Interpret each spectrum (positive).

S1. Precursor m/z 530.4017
91.0488(11.8);105.0695(10.8) = C8H9+;121.0641(16.9) = C8H9O+;133.0856(9.6);271.1559(9.8) = C14H23O5+;287.2337(10.4);291.2306(100.0) = C19H31O2+;292.2370(20.3);293.1765(10.8);311.1847(55.5);331.2599(26.4);335.2507(9.4);397.2700(12.8);437.3246(18.0) = C26H45O5+;513.3796(38.8) = C29H53O7+;514.3827(13.4);528.3425(14.4);530.4006(11.0) = C29H56NO7+ precursor
Which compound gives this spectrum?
Tentative composition C29H56NO7+. Retention time: 30.8 min.

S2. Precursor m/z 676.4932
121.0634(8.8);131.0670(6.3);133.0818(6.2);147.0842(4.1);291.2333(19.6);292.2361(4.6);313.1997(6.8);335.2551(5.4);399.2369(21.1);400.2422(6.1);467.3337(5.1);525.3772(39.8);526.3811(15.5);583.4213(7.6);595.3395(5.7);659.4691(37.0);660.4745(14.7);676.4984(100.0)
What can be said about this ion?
Tentative composition C36H70NO10+. Retention time: 31.1 min.

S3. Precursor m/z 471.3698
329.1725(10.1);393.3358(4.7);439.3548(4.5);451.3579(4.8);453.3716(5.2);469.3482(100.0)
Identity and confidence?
Tentative composition C27H51O6+. Retention time: 34.4 min.

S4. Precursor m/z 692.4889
91.0503(1.8);121.0624(6.8);133.0845(4.7) = C6H13O3+;135.0782(1.9);261.2199(3.0) = C18H29O+;305.2492(8.2) = C20H33O2+;349.2746(3.6) = C22H37O3+;389.2620(1.9);535.3088(4.5) = C26H47O11+;536.3207(1.7);551.4964(2.4);597.3252(1.8);631.4436(2.4) = C34H63O10+;675.4650(35.4) = C36H67O11+;676.4715(18.4) = C35H66NO11+;677.4716(3.3);690.4340(2.1);692.4933(100.0) = C36H70NO11+ precursor
Identity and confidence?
Tentative composition C36H70NO11+. Retention time: 30.5 min.

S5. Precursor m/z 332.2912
95.0184(1.0);105.0590(1.6);107.0718(1.5);110.0563(13.4) = C4H9NNaO+;111.0926(0.9);121.1004(1.2);255.1837(0.9);263.1747(0.9);272.1060(1.0);284.0562(1.2);285.1625(0.9);285.7793(0.8);286.1695(1.2);290.1876(1.7);301.1606(0.8);306.0909(1.2);330.2102(3.2);332.2905(100.0) = C20H39NNaO+ precursor
Annotation?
A weak lead: FA 20:1 amide, C20H39NO, [M+Na]+. Another ion of the same compound would help confirm this. Retention time: 32.4 min.

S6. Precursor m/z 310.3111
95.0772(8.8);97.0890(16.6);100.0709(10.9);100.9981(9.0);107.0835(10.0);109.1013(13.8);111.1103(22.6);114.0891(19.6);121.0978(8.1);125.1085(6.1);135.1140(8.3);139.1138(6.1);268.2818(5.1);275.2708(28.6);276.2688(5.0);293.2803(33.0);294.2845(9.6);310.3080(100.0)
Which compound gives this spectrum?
Tentative composition C20H40NO+. Retention time: 32.5 min.

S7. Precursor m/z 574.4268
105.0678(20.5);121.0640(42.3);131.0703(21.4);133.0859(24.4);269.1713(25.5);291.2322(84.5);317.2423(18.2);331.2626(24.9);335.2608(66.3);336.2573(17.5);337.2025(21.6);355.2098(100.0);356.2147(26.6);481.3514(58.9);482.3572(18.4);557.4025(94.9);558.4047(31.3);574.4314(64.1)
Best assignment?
Tentative composition C31H60NO8+. Retention time: 30.8 min.

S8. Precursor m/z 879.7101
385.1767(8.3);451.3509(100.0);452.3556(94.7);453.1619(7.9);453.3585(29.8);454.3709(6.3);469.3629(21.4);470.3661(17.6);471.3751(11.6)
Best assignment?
Tentative composition C58H96NaO4+. Some main peaks are unassigned, so the spectrum may be mixed. Retention time: 34.4 min.

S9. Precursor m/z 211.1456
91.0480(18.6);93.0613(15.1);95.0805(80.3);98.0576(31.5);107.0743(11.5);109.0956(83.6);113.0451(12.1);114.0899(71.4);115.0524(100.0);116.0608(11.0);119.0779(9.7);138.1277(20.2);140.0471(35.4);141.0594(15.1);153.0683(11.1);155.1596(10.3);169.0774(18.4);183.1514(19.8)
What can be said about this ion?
[M+H]+ of C11H18N2O2; a weak lead is Cyclo(proline-leucine), CC(C)CC1NC(=O)C2CCCN2C1=O or something close to it. Retention time: 41.2 min.

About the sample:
Sample origin: Streptomyces
Mass spectrometer: GCT
Setting: marine sponge-associated
Material: bacterial culture isolated from marine sponge
Data set: Streptomyces from around Sabang island
Tags: Marine Bacteria, Streptomyces
